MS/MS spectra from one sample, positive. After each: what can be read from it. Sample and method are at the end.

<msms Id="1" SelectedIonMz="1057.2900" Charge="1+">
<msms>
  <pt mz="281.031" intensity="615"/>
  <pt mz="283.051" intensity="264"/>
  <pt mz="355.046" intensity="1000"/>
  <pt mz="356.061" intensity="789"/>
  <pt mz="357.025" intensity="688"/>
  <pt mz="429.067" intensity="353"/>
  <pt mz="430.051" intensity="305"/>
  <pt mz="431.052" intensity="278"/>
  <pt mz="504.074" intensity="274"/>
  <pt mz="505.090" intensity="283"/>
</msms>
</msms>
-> Likely siloxane background ion. A better scan would help confirm this. Eluted at 1490 s.

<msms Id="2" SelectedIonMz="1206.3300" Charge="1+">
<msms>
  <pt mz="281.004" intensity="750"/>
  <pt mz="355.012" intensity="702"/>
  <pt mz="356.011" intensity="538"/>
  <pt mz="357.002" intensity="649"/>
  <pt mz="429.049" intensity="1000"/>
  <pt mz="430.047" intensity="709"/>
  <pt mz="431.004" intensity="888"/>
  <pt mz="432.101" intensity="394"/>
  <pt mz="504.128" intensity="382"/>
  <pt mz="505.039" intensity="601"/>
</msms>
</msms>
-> Likely siloxane background ion. A better scan would help confirm this. Eluted at 1534 s.

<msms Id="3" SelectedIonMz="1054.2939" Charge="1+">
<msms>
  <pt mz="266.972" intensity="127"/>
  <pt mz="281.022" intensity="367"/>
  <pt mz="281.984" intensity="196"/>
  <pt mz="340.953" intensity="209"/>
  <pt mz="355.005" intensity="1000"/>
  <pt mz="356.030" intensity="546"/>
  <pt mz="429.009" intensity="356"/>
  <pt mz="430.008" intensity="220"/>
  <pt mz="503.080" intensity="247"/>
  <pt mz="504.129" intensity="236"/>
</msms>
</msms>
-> Likely siloxane background ion. A better scan would help confirm this. Eluted at 1498 s.

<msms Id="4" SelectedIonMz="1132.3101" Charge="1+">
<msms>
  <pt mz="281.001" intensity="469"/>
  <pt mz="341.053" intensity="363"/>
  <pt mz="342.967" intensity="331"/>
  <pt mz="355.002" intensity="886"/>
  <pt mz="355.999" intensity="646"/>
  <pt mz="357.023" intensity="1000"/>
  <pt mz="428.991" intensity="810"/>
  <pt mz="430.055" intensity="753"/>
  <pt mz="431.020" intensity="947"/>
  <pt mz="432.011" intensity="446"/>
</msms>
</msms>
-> Likely siloxane background ion. A better scan would help confirm this. Eluted at 1514 s.

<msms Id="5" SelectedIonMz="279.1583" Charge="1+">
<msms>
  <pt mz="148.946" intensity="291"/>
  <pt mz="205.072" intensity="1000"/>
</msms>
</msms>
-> Composition C16H23O4+; not identified further. A better scan would help confirm this. Some main peaks are unassigned, so the spectrum may be mixed. Eluted at 1529 s.

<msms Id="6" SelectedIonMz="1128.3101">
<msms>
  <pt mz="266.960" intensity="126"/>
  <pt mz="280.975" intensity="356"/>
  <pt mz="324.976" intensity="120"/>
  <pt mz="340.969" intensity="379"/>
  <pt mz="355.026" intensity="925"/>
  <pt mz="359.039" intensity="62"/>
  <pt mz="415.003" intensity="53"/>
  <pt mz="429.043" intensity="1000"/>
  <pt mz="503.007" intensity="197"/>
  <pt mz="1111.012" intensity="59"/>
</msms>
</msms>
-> Likely siloxane background ion. A better scan would help confirm this. Eluted at 1520 s.

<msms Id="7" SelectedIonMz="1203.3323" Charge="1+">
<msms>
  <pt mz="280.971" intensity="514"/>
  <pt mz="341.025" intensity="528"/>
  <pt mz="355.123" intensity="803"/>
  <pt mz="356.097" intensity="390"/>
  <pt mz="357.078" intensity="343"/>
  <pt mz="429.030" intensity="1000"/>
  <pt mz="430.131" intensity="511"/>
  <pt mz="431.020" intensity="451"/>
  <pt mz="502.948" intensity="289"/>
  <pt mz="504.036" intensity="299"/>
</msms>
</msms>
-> Likely siloxane background ion. A better scan would help confirm this. Eluted at 1543 s.

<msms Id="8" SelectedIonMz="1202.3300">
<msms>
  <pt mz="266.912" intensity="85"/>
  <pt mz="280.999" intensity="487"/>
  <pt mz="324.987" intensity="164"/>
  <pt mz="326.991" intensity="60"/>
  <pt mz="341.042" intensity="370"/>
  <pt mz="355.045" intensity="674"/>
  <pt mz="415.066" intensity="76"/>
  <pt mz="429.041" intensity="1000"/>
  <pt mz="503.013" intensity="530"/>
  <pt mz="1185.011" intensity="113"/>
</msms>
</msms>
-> Likely siloxane background ion. A better scan would help confirm this. Eluted at 1543 s.

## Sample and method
Mass spectrometer: LTQ Velos ETD
Study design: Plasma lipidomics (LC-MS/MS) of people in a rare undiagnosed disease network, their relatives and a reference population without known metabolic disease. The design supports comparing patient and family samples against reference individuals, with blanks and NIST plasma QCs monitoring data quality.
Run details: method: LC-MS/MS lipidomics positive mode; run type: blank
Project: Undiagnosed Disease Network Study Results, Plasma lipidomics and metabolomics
